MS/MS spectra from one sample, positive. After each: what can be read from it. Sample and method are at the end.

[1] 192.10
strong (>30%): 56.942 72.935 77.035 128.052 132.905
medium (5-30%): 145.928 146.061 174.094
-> Reads as inorganic or metal-containing ion. This scan alone may not settle the call. Eluted at 5.3 min.

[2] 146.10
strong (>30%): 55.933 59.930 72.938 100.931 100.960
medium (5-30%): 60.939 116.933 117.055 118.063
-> Reads as inorganic or metal-containing ion. Eluted at 5.3 min.

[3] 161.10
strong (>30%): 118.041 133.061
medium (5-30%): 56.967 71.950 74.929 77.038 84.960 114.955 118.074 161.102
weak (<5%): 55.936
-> Reads as inorganic or metal-containing ion. This scan alone may not settle the call. Eluted at 5.3 min.

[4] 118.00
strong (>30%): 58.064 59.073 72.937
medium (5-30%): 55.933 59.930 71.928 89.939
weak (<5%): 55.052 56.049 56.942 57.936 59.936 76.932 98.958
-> Reads as inorganic or metal-containing ion. Eluted at 5.3 min.

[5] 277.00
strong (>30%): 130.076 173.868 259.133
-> Reads as inorganic or metal-containing ion. This scan alone may not settle the call. Eluted at 5.3 min.

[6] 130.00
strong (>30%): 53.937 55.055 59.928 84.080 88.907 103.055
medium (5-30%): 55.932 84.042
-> Reads as inorganic or metal-containing ion. This scan alone may not settle the call. Eluted at 5.3 min.

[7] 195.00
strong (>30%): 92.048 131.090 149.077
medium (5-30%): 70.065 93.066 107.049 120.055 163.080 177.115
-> No formula scored well. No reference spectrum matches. Eluted at 5.3 min.

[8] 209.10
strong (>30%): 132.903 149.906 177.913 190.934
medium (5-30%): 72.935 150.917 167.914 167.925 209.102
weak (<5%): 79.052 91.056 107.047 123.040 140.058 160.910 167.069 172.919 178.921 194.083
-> Reads as inorganic or metal-containing ion. Eluted at 5.3 min.

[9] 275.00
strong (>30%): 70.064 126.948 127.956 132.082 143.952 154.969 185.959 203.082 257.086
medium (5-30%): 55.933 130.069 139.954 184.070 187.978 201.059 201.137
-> Reads as inorganic or metal-containing ion. This scan alone may not settle the call. Eluted at 5.4 min.

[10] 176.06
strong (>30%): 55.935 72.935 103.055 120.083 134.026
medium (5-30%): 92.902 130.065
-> Reads as inorganic or metal-containing ion. This scan alone may not settle the call. Eluted at 5.4 min.

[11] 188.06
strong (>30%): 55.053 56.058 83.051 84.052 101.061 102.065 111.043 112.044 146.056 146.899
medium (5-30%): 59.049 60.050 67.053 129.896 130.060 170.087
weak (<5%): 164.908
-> Reads as inorganic or metal-containing ion. This scan alone may not settle the call. Eluted at 5.4 min.

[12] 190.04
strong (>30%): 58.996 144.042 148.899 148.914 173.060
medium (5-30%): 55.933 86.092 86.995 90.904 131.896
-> Reads as inorganic or metal-containing ion. This scan alone may not settle the call. Eluted at 5.4 min.

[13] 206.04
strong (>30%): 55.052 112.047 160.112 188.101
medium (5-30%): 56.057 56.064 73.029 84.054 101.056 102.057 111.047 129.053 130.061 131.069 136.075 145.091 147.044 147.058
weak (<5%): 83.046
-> No formula scored well. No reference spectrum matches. Eluted at 5.4 min.

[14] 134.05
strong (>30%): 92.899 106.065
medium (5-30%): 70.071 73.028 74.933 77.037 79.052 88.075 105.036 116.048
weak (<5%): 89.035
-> Reads as inorganic or metal-containing ion. This scan alone may not settle the call. The spectrum may be mixed. Eluted at 5.4 min.

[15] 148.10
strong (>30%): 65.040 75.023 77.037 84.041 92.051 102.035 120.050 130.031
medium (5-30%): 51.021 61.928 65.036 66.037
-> Reads as inorganic or metal-containing ion. This scan alone may not settle the call. Eluted at 5.4 min.

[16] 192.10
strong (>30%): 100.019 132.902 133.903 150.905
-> Reads as inorganic or metal-containing ion. This scan alone may not settle the call. Eluted at 5.4 min.

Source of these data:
Sample origin: Mus musculus
Mass spectrometer: ABI Sciex 5600 TripleTOF
Study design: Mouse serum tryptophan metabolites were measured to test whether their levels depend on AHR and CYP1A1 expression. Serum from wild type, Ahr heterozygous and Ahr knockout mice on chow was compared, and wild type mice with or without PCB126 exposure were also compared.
Treatment: none (chow diet)
Material: serum
Genotype: Ahr heterozygous (Ahr+/-)
Sample: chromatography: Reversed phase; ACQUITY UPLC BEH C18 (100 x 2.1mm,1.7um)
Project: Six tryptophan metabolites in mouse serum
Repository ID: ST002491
